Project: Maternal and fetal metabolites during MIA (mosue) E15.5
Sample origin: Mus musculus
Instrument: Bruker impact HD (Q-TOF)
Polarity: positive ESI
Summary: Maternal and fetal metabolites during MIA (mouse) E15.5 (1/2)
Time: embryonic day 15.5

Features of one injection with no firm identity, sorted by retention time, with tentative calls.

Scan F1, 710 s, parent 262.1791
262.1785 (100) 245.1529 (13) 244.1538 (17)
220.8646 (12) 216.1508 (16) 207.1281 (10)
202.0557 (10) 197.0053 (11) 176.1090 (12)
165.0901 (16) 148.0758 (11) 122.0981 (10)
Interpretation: Precursor loses NH3 to 245.1529. Best ion formula, uncertain: C16H24NO2+.

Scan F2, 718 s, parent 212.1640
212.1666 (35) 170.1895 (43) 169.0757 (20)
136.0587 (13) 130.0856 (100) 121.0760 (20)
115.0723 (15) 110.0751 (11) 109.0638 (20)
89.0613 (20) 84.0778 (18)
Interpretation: C12H22NO2+; most likely C12H21NO2 as [M+H]+. No structure assigned.

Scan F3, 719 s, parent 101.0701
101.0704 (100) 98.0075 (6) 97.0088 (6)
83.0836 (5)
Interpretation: Best ion formula, uncertain: C4H9N2O+.

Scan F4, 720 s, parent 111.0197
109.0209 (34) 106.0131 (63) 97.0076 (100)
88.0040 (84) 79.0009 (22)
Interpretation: Best ion formula, uncertain: C2H8O3P+. This scan alone may not settle the call. Some main peaks are unassigned, so the spectrum may be mixed.

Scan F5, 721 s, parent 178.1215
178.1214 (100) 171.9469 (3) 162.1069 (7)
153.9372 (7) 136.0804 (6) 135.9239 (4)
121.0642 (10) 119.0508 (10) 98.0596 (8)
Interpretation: Best ion formula, uncertain: C11H16NO+. This scan alone may not settle the call.

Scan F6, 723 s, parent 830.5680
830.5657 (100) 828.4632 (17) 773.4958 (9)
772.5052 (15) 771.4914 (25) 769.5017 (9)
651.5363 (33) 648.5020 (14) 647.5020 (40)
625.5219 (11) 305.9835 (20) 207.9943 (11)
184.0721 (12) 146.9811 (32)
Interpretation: Precursor loses C3H9N to 771.4914. A weak lead: PC 40:8, C48H80NO8P, [M+H]+.

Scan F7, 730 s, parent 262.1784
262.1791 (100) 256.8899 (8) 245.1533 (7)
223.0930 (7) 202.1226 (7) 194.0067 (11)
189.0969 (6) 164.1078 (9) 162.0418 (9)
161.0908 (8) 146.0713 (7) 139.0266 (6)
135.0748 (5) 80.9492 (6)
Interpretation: Best ion formula, uncertain: C16H24NO2+. This scan alone may not settle the call.

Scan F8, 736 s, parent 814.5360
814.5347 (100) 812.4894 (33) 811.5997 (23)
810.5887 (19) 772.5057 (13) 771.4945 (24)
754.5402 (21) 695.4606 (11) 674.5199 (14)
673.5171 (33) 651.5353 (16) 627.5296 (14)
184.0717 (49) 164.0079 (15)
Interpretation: Precursor loses C2H8NO4P to 673.5171. Best ion formula, uncertain: C45H78NNaO8P+.

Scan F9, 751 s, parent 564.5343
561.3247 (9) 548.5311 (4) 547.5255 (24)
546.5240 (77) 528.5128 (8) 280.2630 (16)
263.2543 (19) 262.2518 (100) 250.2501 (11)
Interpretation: Precursor loses H2O to 546.5240. Best ion formula, uncertain: C36H70NO3+. This spectrum alone may not be enough to confirm it.

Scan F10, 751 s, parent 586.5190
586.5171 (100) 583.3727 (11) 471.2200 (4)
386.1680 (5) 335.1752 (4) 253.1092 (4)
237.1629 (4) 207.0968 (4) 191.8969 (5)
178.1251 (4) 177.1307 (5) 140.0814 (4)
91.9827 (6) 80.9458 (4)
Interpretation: Best ion formula, uncertain: C36H69NNaO3+. This ion alone may not settle the call.

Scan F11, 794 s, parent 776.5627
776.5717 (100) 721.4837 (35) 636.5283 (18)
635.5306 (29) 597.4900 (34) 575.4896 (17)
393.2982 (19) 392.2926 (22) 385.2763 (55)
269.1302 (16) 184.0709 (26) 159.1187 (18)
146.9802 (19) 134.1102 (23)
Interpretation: No formula scored well. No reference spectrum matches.

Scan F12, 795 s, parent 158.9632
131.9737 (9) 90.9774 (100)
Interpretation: Reads as inorganic or metal-containing ion. This scan alone may not settle the call.

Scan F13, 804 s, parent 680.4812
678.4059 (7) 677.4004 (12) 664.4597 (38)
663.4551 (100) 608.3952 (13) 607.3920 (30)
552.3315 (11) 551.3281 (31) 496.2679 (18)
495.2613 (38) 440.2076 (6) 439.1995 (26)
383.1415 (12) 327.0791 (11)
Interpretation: Precursor loses NH3 to 663.4551. Ion formula C42H67NO4P+; adduct and structure open.

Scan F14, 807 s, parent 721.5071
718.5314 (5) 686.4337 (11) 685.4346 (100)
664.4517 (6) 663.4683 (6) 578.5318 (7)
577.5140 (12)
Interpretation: Best ion formula, uncertain: C44H70N2O4P+. This ion alone may not settle the call. Some main peaks are unassigned, so the spectrum may be mixed.

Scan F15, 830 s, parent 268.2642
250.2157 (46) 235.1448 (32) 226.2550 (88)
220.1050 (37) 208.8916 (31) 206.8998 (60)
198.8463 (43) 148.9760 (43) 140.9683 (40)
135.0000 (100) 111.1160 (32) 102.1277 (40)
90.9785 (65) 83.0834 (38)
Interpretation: Fragments with one fitting formula: 111.1160 C8H15+, 102.1277 C6H16N+. No formula scored well. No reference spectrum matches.

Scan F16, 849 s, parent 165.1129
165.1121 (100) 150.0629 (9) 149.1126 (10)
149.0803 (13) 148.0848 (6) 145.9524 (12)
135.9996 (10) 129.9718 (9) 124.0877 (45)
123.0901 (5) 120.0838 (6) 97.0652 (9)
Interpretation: Precursor loses NH3 to 148.0848. Best ion formula, uncertain: C8H13N4+. This scan alone may not settle the call.

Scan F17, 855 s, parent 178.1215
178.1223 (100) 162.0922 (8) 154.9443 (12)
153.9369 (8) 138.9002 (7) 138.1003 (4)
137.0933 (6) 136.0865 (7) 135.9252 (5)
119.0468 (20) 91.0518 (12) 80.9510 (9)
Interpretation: Precursor loses C3H9N to 119.0468. Best ion formula, uncertain: C11H16NO+. This scan alone may not settle the call.

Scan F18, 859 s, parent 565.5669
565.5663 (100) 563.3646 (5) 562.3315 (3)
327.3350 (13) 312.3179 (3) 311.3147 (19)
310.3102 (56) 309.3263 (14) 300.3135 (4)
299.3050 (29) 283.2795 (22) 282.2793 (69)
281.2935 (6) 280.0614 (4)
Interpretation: [M+H]+ of C36H72N2O2; a weak lead is N-[2-(hexadecanoylamino)ethyl]octadecanamide, CCCCCCCCCCCCCCCCCC(=O)NCCNC(=O)CCCCCCCCCCCCCCC or something close to it.
Ranked candidates for C36H72N2O2 [M+H]+: N-[2-(hexadecanoylamino)ethyl]octadecanamide, CCCCCCCCCCCCCCCCCC(=O)NCCNC(=O)CCCCCCCCCCCCCCC 0.41 | none of these 0.59

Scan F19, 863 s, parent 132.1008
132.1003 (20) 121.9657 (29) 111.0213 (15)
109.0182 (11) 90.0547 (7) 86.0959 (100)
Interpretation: Precursor loses CH2O2 to 86.0959. Fragments with one fitting formula: 90.0547 C3H8NO2+, 86.0959 C5H12N+. Possible markers: 86.0959 (leucine or isoleucine immonium). No formula scored well. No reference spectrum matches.

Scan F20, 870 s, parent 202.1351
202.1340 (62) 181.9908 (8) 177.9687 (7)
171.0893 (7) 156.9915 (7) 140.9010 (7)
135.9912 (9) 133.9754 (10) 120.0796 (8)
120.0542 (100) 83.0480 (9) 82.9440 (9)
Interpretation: No formula scored well. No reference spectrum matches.

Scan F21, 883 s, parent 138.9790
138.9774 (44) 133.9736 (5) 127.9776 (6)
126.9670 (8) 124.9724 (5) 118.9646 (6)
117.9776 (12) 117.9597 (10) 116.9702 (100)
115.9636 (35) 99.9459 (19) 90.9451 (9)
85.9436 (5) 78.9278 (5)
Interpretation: Reads as inorganic or metal-containing ion.

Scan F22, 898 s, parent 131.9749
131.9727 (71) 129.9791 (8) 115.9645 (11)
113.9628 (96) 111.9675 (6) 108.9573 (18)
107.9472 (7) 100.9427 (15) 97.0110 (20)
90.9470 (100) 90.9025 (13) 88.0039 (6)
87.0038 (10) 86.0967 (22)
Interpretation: Reads as inorganic or metal-containing ion.

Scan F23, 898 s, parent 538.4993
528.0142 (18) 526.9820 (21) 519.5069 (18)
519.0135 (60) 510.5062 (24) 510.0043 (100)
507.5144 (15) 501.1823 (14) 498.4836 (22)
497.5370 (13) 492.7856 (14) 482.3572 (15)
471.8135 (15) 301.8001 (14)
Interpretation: Reads as inorganic or metal-containing ion.

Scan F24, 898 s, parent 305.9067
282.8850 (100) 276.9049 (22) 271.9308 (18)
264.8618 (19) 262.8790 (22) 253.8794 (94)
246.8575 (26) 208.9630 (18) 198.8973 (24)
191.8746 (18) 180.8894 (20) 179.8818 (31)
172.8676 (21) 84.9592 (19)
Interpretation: Reads as inorganic or metal-containing ion.

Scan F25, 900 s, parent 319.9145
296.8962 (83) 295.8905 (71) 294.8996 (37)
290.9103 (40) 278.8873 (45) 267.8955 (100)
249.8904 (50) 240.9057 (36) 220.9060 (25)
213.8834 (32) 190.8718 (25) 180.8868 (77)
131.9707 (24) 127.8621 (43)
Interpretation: Reads as inorganic or metal-containing ion.

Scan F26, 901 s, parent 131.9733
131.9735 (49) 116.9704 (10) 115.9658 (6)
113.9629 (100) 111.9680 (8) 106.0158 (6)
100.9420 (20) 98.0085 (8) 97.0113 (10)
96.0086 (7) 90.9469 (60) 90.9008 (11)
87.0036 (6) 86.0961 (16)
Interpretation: Reads as inorganic or metal-containing ion.
